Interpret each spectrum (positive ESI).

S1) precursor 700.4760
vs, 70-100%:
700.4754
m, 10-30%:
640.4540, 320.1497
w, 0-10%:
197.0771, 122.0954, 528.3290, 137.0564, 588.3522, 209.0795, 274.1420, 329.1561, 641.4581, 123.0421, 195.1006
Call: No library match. No confident formula. Losses from the precursor: C2H4O2 to 640.4540. tR 7.2 min.

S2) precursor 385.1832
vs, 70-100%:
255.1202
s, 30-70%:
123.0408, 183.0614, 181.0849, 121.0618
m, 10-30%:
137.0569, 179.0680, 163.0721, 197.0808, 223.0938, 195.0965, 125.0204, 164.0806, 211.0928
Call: Tentative composition C17H30NaO8+. tR 7.7 min.
Fragment ions: 223.0938 = C10H16NaO4+; 211.0928 = C9H16NaO4+; 197.0808 = C10H13O4+; 183.0614 = C7H12NaO4+; 181.0849 = C10H13O3+; 179.0680 = C8H12NaO3+; 163.0721 = C8H12NaO2+; 125.0204 = C4H6NaO3+; 121.0618 = C6H10NaO+

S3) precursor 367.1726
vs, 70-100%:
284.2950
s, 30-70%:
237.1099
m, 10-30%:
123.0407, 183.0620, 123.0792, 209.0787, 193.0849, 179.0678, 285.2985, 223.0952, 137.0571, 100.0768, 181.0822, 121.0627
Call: Tentative composition C17H28NaO7+. The call may need more than this one scan. tR 7.3 min.
Fragment ions: 223.0952 = C12H15O4+; 193.0849 = C11H13O3+; 183.0620 = C7H12NaO4+; 181.0822 = C8H14NaO3+; 179.0678 = C8H12NaO3+; 121.0627 = C6H10NaO+

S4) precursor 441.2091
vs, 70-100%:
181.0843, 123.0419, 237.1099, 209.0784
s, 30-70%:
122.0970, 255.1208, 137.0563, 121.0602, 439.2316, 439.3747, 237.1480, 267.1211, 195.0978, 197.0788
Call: Likely formula C20H34O9 ([M+Na]+, ion C20H34NaO9+). A better scan would help confirm this. tR 7.3 min.
Fragment ions: 237.1480 = C14H21O3+; 209.0784 = C9H14NaO4+; 195.0978 = C9H16NaO3+

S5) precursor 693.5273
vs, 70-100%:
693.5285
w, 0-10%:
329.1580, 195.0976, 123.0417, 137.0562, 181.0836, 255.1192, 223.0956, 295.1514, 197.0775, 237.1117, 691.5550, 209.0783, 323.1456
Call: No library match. Tentative formulas, best first: C39H74NaO8+ (score 0.19, explains 87%). tR 8.1 min.

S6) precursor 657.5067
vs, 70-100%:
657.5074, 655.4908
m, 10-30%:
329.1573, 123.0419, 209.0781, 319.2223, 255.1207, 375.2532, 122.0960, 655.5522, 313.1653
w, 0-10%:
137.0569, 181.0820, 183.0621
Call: Ion formula C39H70NaO6+; adduct and structure open. tR 7.6 min.

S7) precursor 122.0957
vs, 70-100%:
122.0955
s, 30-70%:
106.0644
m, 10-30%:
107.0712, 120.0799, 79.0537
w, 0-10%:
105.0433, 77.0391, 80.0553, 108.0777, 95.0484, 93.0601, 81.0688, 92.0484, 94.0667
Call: Likely formula C8H11N ([M+H]+, ion C8H12N+). tR 8.4 min.
Fragment ions: 122.0955 = C8H12N+ (precursor); 106.0644 = C7H8N+ (loss of CH4); 92.0484 = C6H6N+ (loss of C2H6); 81.0688 = C6H9+ (loss of C2H3N); 79.0537 = C6H7+ (loss of C2H5N); 77.0391 = C6H5+ (loss of C2H7N)
Candidates for C8H11N [M+H]+, with the chance of each: 2,4,6-Trimethylpyridine, Cc1cc(C)nc(C)c1 0.21; 3,5-Xylidine, Cc1cc(C)cc(N)c1 0.04; 2,3-Xylidine, Cc1cccc(N)c1C 0.03; 2,4-Dimethylaniline, Cc1ccc(N)c(C)c1 0.03; none of these 0.69

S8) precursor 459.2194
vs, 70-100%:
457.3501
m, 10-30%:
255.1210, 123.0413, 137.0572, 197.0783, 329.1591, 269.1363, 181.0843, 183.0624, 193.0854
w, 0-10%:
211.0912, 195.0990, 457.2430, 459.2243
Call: Probably not a sample metabolite as such: magnesium adduct ion, MgC16H38N3O8Cl+. tR 8.1 min.

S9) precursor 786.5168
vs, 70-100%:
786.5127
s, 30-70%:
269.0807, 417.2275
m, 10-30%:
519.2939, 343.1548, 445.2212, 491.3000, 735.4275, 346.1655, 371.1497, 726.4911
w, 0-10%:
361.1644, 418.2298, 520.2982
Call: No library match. No confident formula. Losses from the precursor: C2H4O2 to 726.4911. tR 7.1 min.

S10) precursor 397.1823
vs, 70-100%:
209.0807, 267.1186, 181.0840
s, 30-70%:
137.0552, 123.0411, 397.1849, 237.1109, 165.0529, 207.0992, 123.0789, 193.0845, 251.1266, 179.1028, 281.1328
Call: Likely formula C18H30O8 ([M+Na]+, ion C18H30NaO8+). A better scan would help confirm this. tR 7.8 min.
Fragment ions: 397.1849 = C18H30NaO8+ (precursor); 281.1328 = C13H22NaO5+; 267.1186 = C12H20NaO5+; 251.1266 = C14H19O4+; 237.1109 = C13H17O4+; 209.0807 = C11H13O4+; 207.0992 = C10H16NaO3+; 193.0845 = C11H13O3+; 179.1028 = C9H16NaO2+

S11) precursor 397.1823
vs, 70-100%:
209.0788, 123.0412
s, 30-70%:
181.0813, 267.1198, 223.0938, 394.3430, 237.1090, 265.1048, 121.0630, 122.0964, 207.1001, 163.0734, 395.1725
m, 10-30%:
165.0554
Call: Tentative composition C18H30NaO8+. A better scan would help confirm this. tR 8.5 min.
Fragment ions: 265.1048 = C12H18NaO5+; 237.1090 = C11H18NaO4+; 223.0938 = C10H16NaO4+; 207.1001 = C12H15O3+; 163.0734 = C8H12NaO2+; 121.0630 = C6H10NaO+

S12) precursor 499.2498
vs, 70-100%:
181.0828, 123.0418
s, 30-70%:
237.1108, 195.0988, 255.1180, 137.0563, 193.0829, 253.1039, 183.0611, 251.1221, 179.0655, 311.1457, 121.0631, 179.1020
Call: Tentative composition C23H40NaO10+. tR 8.4 min.
Fragment ions: 255.1180 = C11H20NaO5+; 253.1039 = C11H18NaO5+; 237.1108 = C13H17O4+; 195.0988 = C9H16NaO3+; 193.0829 = C9H14NaO3+; 183.0611 = C7H12NaO4+; 181.0828 = C8H14NaO3+; 121.0631 = C6H10NaO+

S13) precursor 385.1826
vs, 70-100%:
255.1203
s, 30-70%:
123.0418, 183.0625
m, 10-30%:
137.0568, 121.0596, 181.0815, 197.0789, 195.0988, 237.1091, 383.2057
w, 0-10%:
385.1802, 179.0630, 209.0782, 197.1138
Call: Tentative composition C17H30NaO8+. tR 8.4 min.
Fragment ions: 385.1802 = C17H30NaO8+ (precursor); 237.1091 = C11H18NaO4+; 209.0782 = C9H14NaO4+; 197.1138 = C9H18NaO3+; 195.0988 = C9H16NaO3+; 183.0625 = C7H12NaO4+; 181.0815 = C8H14NaO3+

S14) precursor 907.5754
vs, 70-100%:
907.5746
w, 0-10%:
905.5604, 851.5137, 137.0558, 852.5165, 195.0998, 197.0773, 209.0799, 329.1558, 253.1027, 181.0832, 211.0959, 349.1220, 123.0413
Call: Likely formula C48H84O14 ([M+Na]+, ion C48H84NaO14+). A better scan would help confirm this. tR 7.4 min.
Fragment ions: 907.5746 = C48H84NaO14+ (precursor); 852.5165 = C44H77NaO14+•; 851.5137 = C44H76NaO14+ (loss of C4H8); 253.1027 = C11H18NaO5+; 211.0959 = C11H15O4+; 209.0799 = C11H13O4+; 197.0773 = C8H14NaO4+; 181.0832 = C8H14NaO3+
Candidates for C48H84O14 [M+Na]+, with the chance of each: Alborixin, CCC1OC(C2(C)CC(C)C(O)(C3(C)CCC(C(O)C4(O)OC(CC5(O)OC(C(C)C(O)CC6OC(C(C)C(=O)O)C(C)CC6C)CCC5C)C(C)CC4C)O3)O2)CCC1(C)O 0.28; CCC1OC(C2(C)CC(C)C(O)(C3(C)CCC(C(OC)C4(O)OC(CC5(O)OC(C(C)C(O)CC6CCC(C)C(C(C)C(=O)O)O6)CCC5C)C(C)CC4C)O3)O2)CCC1(C)O 0.10; none of these 0.62

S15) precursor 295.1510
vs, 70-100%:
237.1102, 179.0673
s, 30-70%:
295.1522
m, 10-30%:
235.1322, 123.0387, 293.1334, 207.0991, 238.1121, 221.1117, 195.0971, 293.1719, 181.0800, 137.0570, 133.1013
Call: Tentative composition C14H24NaO5+. A better scan would help confirm this. tR 8.8 min.

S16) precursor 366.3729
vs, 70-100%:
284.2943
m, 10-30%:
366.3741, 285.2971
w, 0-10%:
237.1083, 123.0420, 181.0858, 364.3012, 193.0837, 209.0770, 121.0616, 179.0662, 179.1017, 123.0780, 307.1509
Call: Tentatively N-cyclohexyloctadecanamide, CCCCCCCCCCCCCCCCCC(=O)NC1CCCCC1 or a related isomer (C24H47NO, [M+H]+). A better scan would help confirm this. tR 7.2 min.
Fragment ions: 366.3741 = C24H48NO+ (precursor); 284.2943 = C18H38NO+ (loss of C6H10)
Candidates for C24H47NO [M+H]+, with the chance of each: N-cyclohexyloctadecanamide, CCCCCCCCCCCCCCCCCC(=O)NC1CCCCC1 0.68; none of these 0.32

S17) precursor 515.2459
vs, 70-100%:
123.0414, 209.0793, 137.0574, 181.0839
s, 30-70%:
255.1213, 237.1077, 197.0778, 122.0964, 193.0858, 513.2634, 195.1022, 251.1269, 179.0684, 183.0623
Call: Tentative composition C23H40NaO11+. A better scan would help confirm this. tR 8.3 min.
Fragment ions: 251.1269 = C14H19O4+; 237.1077 = C11H18NaO4+; 197.0778 = C8H14NaO4+; 195.1022 = C11H15O3+; 193.0858 = C11H13O3+; 183.0623 = C7H12NaO4+

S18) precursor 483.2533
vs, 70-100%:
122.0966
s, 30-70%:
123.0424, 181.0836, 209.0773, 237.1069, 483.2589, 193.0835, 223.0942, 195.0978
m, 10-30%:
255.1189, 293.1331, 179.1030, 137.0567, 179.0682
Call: Tentative composition C23H40NaO9+. A better scan would help confirm this. tR 7.9 min.
Fragment ions: 483.2589 = C23H40NaO9+ (precursor); 293.1331 = C14H22NaO5+; 255.1189 = C11H20NaO5+; 209.0773 = C9H14NaO4+; 195.0978 = C9H16NaO3+; 193.0835 = C9H14NaO3+; 181.0836 = C8H14NaO3+; 179.1030 = C9H16NaO2+; 179.0682 = C8H12NaO3+

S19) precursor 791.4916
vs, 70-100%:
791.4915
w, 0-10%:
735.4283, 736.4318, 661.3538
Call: Tentative composition C42H72NaO12+. A better scan would help confirm this. tR 7.2 min.
Fragment ions: 791.4915 = C42H72NaO12+ (precursor); 735.4283 = C38H64NaO12+ (loss of C4H8); 661.3538 = C34H54NaO11+

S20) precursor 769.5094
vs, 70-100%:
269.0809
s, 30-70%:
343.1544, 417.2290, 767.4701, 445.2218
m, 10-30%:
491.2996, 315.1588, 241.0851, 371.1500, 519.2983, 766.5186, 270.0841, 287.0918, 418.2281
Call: Tentative composition C42H73O12+. Another ion of the same compound would help confirm this. tR 7.2 min.
Fragment ions: 491.2996 = C28H43O7+; 418.2281 = C31H30O+•; 417.2290 = C17H37O11+; 371.1500 = C21H23O6+; 343.1544 = C20H23O5+; 315.1588 = C19H23O4+; 287.0918 = C16H15O5+; 269.0809 = C16H13O4+; 241.0851 = C15H13O3+

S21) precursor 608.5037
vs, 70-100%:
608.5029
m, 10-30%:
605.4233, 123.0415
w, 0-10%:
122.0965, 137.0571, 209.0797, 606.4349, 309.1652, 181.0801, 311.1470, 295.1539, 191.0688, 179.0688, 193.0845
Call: Tentative composition C38H67NNaO3+. Another ion of the same compound would help confirm this. tR 8.2 min.

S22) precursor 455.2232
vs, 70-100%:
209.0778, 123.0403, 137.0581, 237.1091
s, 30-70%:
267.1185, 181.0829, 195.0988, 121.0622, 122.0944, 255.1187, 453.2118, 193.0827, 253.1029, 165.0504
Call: Likely formula C21H36O9 ([M+Na]+, ion C21H36NaO9+). A better scan would help confirm this. tR 8.4 min.
Fragment ions: 267.1185 = C12H20NaO5+; 255.1187 = C11H20NaO5+; 253.1029 = C11H18NaO5+; 237.1091 = C11H18NaO4+; 209.0778 = C9H14NaO4+; 195.0988 = C9H16NaO3+; 193.0827 = C9H14NaO3+; 181.0829 = C8H14NaO3+; 165.0504 = C7H10NaO3+; 121.0622 = C6H10NaO+

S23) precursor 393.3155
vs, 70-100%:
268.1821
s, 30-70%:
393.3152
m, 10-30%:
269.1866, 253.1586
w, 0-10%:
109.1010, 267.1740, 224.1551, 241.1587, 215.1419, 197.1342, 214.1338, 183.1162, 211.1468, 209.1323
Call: Likely formula C28H40O ([M+H]+, ion C28H41O+). A better scan would help confirm this. tR 7.4 min.
Fragment ions: 393.3152 = C28H41O+ (precursor); 268.1821 = C19H24O+•; 267.1740 = C19H23O+; 253.1586 = C18H21O+; 241.1587 = C17H21O+; 215.1419 = C15H19O+; 211.1468 = C16H19+; 183.1162 = C14H15+; 109.1010 = C8H13+
Candidates for C28H40O [M+H]+, with the chance of each: ergosta-4,6,8,22-tetraen-3-one, CC(C)C(C)C=CC(C)C1CCC2C3=C(CCC21C)C1(C)CCC(=O)C=C1C=C3 0.30; none of these 0.70

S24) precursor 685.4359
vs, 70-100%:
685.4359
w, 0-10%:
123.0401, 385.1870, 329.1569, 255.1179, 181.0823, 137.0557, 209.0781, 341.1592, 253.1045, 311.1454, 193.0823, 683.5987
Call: Ion formula C42H63NaO4P+; adduct and structure open. Another ion of the same compound would help confirm this. tR 8.7 min.

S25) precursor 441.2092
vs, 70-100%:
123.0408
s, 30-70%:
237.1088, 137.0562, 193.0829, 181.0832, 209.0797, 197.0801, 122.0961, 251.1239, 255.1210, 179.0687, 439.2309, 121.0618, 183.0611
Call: Likely formula C20H34O9 ([M+Na]+, ion C20H34NaO9+). A better scan would help confirm this. tR 8.2 min.
Fragment ions: 251.1239 = C12H20NaO4+; 237.1088 = C11H18NaO4+; 209.0797 = C11H13O4+; 197.0801 = C10H13O4+; 193.0829 = C9H14NaO3+; 183.0611 = C7H12NaO4+; 181.0832 = C8H14NaO3+; 179.0687 = C10H11O3+; 121.0618 = C6H10NaO+

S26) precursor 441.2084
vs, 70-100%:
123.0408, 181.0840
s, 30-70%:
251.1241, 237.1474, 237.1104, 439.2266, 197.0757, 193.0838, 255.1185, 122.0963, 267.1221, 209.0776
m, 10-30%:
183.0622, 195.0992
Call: Likely formula C20H34O9 ([M+Na]+, ion C20H34NaO9+). A better scan would help confirm this. tR 8.8 min.
Fragment ions: 267.1221 = C14H19O5+; 255.1185 = C11H20NaO5+; 251.1241 = C12H20NaO4+; 237.1474 = C14H21O3+; 209.0776 = C9H14NaO4+; 195.0992 = C9H16NaO3+; 183.0622 = C7H12NaO4+

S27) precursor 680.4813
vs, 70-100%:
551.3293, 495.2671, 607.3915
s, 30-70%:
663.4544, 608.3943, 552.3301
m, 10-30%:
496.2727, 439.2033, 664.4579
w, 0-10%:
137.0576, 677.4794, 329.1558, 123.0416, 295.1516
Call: Likely Tris(2,4-di-tert-butylphenyl)phosphate, CC(C)(C)c1ccc(OP(=O)(Oc2ccc(C(C)(C)C)cc2C(C)(C)C)Oc2ccc(C(C)(C)C)cc2C(C)(C)C)c(C(C)(C)C)c1 (C42H63O4P, [M+NH4]+). Likely class: Organic phosphoric acids and derivatives. tR 8.6 min.
Fragment ions: 663.4544 = C42H64O4P+ (loss of NH3); 607.3915 = C38H56O4P+ (loss of C4H11N); 551.3293 = C34H48O4P+; 495.2671 = C30H40O4P+; 439.2033 = C26H32O4P+
Candidates for C42H63O4P [M+NH4]+, with the chance of each: Tris(2,4-di-tert-butylphenyl)phosphate, CC(C)(C)c1ccc(OP(=O)(Oc2ccc(C(C)(C)C)cc2C(C)(C)C)Oc2ccc(C(C)(C)C)cc2C(C)(C)C)c(C(C)(C)C)c1 0.78; none of these 0.22

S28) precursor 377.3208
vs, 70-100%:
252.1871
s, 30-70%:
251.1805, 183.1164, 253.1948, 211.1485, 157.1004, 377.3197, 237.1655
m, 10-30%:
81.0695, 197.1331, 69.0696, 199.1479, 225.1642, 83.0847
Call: Tentative composition C28H41+. tR 7.3 min.
Fragment ions: 377.3197 = C28H41+ (precursor); 253.1948 = C19H25+; 252.1871 = C19H24+•; 251.1805 = C19H23+; 225.1642 = C17H21+; 211.1485 = C16H19+; 199.1479 = C15H19+; 197.1331 = C15H17+; 183.1164 = C14H15+; 157.1004 = C12H13+; 83.0847 = C6H11+; 81.0695 = C6H9+; 69.0696 = C5H9+
Candidates, with the chance of each: CC(C)C(C)C=CC(C)C1CC=C2C3=C(CCC21C)C1(C)CCC(O)CC1=CC3 as [M+H-H2O]+ 0.08; CC(C)C(C)C=CC(C)C1CCC2C3=CC=C4C=CCCC4(C)C3=CCC21C as [M+H]+ 0.07; none of these 0.85

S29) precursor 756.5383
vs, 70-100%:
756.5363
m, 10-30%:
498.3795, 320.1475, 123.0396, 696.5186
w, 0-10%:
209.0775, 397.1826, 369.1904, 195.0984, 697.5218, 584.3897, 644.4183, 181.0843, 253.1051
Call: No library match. No confident formula. Losses from the precursor: C2H4O2 to 696.5186. tR 7.8 min.

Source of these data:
Source: Paraphoma fimeti
Mass spectrometer: impact HD
Preparation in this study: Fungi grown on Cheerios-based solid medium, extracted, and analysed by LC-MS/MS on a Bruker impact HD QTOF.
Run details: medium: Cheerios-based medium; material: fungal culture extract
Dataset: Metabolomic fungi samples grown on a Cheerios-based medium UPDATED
Keywords: Metabolomic, fungi, Microbes, Cheerios
Accession: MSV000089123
